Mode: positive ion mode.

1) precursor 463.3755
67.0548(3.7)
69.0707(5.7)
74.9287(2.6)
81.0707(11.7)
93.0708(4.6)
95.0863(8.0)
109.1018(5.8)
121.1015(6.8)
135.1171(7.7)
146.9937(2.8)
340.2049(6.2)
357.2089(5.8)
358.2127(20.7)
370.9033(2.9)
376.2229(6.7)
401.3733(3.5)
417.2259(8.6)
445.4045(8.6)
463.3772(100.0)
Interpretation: Fragments with one fitting formula: 135.1171 C10H15+, 121.1015 C9H13+, 109.1018 C8H13+, 95.0863 C7H11+, 93.0708 C7H9+, 81.0707 C6H9+, 69.0707 C5H9+, 67.0548 C5H7+. Retention 529 s.

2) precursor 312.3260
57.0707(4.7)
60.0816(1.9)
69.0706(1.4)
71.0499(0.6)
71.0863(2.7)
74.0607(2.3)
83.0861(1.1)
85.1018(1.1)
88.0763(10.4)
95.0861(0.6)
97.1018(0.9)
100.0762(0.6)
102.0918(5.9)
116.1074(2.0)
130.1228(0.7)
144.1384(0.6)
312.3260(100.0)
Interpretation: [M+H]+ of C20H41NO; a weak lead is Icosanamide, CCCCCCCCCCCCCCCCCCCC(N)=O or something close to it. Likely class: Fatty Acyls. (p = 0.53). Retention 541 s.
Possible structures for C20H41NO [M+H]+ (probability): Icosanamide, CCCCCCCCCCCCCCCCCCCC(N)=O (0.35); other (0.65)
Peak formulas, by exact mass: 57.0707 = C4H9+; 60.0816 = C3H10N+; 69.0706 = C5H9+; 71.0499 = C4H7O+; 71.0863 = C5H11+; 74.0607 = C3H8NO+; 83.0861 = C6H11+; 85.1018 = C6H13+; 88.0763 = C4H10NO+; 95.0861 = C7H11+; 97.1018 = C7H13+; 100.0762 = C5H10NO+; 102.0918 = C5H12NO+; 116.1074 = C6H14NO+ (C14H28 lost); 130.1228 = C7H16NO+ (C13H26 lost); 144.1384 = C8H18NO+ (C12H24 lost); 312.3260 = precursor

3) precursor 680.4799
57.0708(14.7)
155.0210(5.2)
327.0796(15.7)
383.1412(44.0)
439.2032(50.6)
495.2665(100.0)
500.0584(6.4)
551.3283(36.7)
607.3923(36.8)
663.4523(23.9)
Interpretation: Likely Tris(2,4-di-tert-butylphenyl)phosphate, CC(C)(C)c1ccc(OP(=O)(Oc2ccc(C(C)(C)C)cc2C(C)(C)C)Oc2ccc(C(C)(C)C)cc2C(C)(C)C)c(C(C)(C)C)c1 (C42H63O4P, [M+NH4]+). Likely class: Organic phosphoric acids and derivatives. (p = 0.84). Retention 630 s.
Possible structures for C42H63O4P [M+NH4]+ (probability): Tris(2,4-di-tert-butylphenyl)phosphate, CC(C)(C)c1ccc(OP(=O)(Oc2ccc(C(C)(C)C)cc2C(C)(C)C)Oc2ccc(C(C)(C)C)cc2C(C)(C)C)c(C(C)(C)C)c1 (0.84); other (0.16)
Peak formulas, by exact mass: 57.0708 = C4H9+ from *C(C)(C)C; 327.0796 = C18H16O4P+; 383.1412 = C22H24O4P+; 495.2665 = C30H40O4P+ (C12H27N lost); 607.3923 = C38H56O4P+ (C4H11N lost)

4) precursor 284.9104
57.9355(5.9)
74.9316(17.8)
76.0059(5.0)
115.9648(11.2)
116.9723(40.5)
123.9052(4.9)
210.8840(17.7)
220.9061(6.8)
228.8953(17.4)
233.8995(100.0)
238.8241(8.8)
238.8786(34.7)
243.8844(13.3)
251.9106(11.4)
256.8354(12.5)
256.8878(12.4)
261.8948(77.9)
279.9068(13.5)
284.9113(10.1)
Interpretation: Likely inorganic or metal-containing ion. (p = 0.80). Retention 716 s.

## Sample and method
Source: Homo sapiens
Instrument: Q Exactive
Study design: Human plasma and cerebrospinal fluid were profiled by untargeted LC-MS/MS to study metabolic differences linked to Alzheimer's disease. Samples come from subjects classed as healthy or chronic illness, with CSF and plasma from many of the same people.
Run details: material: cerebrospinal fluid; extract: methanol-water (4:1); clinical group: Alzheimer's disease or chronic illness; method: C18 reverse phase, positive mode, Q Exactive
Title: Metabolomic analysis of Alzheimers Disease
